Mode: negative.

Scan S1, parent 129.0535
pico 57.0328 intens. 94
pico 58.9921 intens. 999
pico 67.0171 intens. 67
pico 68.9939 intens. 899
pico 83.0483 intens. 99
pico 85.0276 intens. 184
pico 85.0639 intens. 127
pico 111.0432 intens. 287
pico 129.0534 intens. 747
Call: Unknown. The spectrum may be mixed. Retention 166 s. Energy setting: 35.

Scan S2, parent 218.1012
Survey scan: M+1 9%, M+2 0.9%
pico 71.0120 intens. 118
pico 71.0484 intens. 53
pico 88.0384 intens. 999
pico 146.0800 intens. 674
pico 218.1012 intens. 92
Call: pantothenic acid, CC(C)(CO)C(O)C(=O)NCCC(=O)O; C9H17NO5, [M-H]-. No standard was run. Retention 175 s. Energy setting: 35.

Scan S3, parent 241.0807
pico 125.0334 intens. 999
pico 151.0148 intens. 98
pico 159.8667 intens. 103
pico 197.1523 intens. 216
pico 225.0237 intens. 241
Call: Likely Thymidine, Cc1cn(C2CC(O)C(CO)O2)c(=O)[nH]c1=O (C10H14N2O5, [M-H]-). Estimated probability 0.72. The spectrum may be mixed. Retention 179 s. Energy setting: 35.
Chance of each structure for C10H14N2O5 [M-H]-: Thymidine, Cc1cn(C2CC(O)C(CO)O2)c(=O)[nH]c1=O (0.72) | something else (0.28)

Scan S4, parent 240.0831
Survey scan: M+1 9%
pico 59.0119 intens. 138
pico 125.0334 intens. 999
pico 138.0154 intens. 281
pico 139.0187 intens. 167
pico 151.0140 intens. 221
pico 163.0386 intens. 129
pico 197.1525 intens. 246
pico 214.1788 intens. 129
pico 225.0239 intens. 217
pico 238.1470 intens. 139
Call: Tentative composition C9H15NNaO5-. This ion alone may not settle the call. Much of the strong signal is not assigned to this ion. Retention 185 s. Energy setting: 35.

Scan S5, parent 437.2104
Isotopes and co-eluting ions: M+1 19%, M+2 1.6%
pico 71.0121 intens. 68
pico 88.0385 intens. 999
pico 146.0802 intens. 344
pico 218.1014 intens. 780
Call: Composition C18H33N2O10-; not identified further. This ion alone may not settle the call. Retention 185 s. Energy setting: 35.

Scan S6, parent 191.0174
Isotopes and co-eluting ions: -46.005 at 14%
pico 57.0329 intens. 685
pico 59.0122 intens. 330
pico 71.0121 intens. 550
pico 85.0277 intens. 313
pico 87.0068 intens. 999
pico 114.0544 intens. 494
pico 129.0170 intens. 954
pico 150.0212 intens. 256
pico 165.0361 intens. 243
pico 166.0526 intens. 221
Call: Composition C6H7O7-; not identified further. Much of the strong signal is not assigned to this ion. Retention 191 s. Energy setting: 35.

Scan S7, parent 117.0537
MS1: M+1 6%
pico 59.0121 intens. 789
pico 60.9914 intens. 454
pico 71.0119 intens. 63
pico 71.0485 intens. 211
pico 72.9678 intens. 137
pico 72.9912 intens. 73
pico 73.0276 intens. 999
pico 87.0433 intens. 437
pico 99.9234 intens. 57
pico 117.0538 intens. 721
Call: Mass differences fit CH2O to 87.0433, CH2O2 to 71.0485, C4H8 to 60.9914. Retention 191 s. Energy setting: 35.

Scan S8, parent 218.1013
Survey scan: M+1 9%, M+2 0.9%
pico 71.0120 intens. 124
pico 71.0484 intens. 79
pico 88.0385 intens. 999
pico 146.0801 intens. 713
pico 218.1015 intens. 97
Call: pantothenic acid, CC(C)(CO)C(O)C(=O)NCCC(=O)O; C9H17NO5, [M-H]-. No standard was run. Retention 200 s. Energy setting: 35.

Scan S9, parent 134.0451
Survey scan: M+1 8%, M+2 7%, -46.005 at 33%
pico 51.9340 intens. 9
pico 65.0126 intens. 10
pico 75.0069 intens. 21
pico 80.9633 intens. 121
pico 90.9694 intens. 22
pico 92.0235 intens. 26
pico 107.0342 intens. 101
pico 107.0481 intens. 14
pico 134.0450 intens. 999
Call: Mass differences fit HCN to 107.0342. Fragments with one fitting formula: 107.0342 C3H7O4-. Retention 207 s. Energy setting: 35.

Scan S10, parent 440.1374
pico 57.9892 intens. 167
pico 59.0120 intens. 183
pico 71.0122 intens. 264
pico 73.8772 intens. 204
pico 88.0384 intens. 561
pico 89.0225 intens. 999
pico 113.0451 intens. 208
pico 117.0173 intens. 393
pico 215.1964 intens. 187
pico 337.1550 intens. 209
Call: No annotation. Retention 210 s. Energy setting: 35.

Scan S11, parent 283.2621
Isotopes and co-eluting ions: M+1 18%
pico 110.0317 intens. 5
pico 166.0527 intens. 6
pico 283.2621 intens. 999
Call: Composition C18H35O2-; not identified further. This scan alone may not settle the call. Retention 213 s. Energy setting: 35.

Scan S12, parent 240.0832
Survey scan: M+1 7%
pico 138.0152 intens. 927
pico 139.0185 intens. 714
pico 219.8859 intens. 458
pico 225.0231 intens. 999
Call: Tentative composition C9H15NNaO5-. This ion alone may not settle the call. Much of the strong signal is not assigned to this ion. Retention 214 s. Energy setting: 35.

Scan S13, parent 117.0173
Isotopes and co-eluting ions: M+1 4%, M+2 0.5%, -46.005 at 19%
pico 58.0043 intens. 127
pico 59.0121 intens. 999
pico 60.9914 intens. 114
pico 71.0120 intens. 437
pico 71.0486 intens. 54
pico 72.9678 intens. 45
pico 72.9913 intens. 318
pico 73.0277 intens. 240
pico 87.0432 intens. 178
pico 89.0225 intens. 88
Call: Mass differences fit CO2 to 73.0277, CH2O2 to 71.0120. Retention 216 s. Energy setting: 35.

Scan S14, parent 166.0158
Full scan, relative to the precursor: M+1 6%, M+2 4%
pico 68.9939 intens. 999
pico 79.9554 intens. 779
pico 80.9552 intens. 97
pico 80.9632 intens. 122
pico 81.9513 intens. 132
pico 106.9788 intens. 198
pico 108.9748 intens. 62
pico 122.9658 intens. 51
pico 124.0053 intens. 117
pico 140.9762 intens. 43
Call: Reads as inorganic or metal-containing ion. Estimated probability 0.80. Retention 219 s. Energy setting: 35.

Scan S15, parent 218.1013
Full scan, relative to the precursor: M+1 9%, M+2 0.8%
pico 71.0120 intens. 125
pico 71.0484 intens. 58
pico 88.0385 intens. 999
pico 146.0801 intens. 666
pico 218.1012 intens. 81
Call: pantothenic acid, CC(C)(CO)C(O)C(=O)NCCC(=O)O; C9H17NO5, [M-H]-. No standard was run. Retention 226 s. Energy setting: 35.

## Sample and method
Species: Mus musculus
Acquired on: Thermo Q Exactive Orbitrap
Health: normal pregnancy (euglycemic)
Treatment: 13C-glucose infusion of dam for 3 hours
Genotype: wild type dam
Material: fetal brain
Time: embryonic day 10
Dataset: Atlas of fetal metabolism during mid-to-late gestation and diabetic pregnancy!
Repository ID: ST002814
